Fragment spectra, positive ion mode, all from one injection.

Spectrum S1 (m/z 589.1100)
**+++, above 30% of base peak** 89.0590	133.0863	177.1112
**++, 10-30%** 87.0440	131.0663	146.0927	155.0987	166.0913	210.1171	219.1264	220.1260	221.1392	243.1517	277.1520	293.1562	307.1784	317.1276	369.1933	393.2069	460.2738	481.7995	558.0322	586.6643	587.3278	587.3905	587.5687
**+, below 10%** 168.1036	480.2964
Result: Low-mass fragments fit 89.0590 C4H9O2+, 87.0440 C4H7O2+. Commonly read as 89.0590 (polyethylene glycol unit), though other structures fit. Formula: undetermined. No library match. Eluted at 4.0 min.

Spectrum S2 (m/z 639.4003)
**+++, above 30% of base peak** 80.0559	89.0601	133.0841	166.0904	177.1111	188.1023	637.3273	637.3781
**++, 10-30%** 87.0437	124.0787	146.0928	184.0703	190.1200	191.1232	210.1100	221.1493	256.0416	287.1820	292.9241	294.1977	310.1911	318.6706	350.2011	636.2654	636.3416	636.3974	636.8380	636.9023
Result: Low-mass fragments fit 89.0601 C4H9O2+, 87.0437 C4H7O2+. Commonly read as 89.0601 (polyethylene glycol unit), though other structures fit. Formula: undetermined. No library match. Eluted at 4.1 min.

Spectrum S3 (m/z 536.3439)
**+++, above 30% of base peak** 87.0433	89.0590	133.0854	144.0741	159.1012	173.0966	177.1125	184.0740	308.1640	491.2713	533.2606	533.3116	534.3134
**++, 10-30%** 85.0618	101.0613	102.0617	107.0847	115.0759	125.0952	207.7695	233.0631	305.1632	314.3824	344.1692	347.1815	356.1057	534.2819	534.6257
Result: Low-mass fragments fit 115.0759 C6H11O2+, 107.0847 C8H11+, 89.0590 C4H9O2+, 87.0433 C4H7O2+. Commonly read as 89.0590 (polyethylene glycol unit), though other structures fit. Formula: undetermined. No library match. Eluted at 4.1 min.

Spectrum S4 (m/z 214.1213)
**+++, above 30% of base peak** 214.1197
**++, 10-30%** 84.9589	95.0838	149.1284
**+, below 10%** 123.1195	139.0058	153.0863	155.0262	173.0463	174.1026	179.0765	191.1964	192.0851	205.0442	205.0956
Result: Best ion formula, uncertain: C12H17NNaO+. Another ion of the same compound would help confirm this. Eluted at 4.1 min.

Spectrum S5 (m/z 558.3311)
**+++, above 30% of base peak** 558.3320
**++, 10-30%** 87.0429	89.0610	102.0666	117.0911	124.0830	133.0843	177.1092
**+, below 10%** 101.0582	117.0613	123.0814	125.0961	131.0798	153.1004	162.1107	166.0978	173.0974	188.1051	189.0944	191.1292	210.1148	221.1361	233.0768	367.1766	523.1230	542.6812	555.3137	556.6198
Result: Low-mass fragments fit 125.0961 C8H13O+, 117.0911 C6H13O2+. Formula: undetermined. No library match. Eluted at 4.1 min.

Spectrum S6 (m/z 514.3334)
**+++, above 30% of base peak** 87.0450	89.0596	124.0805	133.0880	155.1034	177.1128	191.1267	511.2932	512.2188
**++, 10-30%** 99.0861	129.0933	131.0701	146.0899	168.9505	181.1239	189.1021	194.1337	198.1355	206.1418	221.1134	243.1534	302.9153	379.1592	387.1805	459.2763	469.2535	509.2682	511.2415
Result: Low-mass fragments fit 131.0701 C6H11O3+, 89.0596 C4H9O2+. Commonly read as 89.0596 (polyethylene glycol unit), though other structures fit. Formula: undetermined. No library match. Eluted at 4.1 min.

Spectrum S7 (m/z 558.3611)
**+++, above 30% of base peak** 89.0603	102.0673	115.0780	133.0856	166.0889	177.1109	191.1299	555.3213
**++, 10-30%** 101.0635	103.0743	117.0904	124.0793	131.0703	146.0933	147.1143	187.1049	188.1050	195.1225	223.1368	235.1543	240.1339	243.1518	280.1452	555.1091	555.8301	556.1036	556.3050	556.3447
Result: Low-mass fragments fit 131.0703 C6H11O3+, 89.0603 C4H9O2+. Commonly read as 89.0603 (polyethylene glycol unit), though other structures fit. Formula: undetermined. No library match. Eluted at 4.1 min.

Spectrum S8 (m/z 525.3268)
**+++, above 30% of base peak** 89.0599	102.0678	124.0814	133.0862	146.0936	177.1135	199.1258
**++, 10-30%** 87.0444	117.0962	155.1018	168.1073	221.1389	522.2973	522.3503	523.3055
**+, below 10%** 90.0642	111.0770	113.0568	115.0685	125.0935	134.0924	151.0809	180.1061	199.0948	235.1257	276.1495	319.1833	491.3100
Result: Best ion formula, uncertain: C25H49O11+. Eluted at 4.1 min.
Annotated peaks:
- m/z 87.0444 C4H7O2+
- m/z 89.0599 C4H9O2+
- m/z 221.1389 C10H21O5+
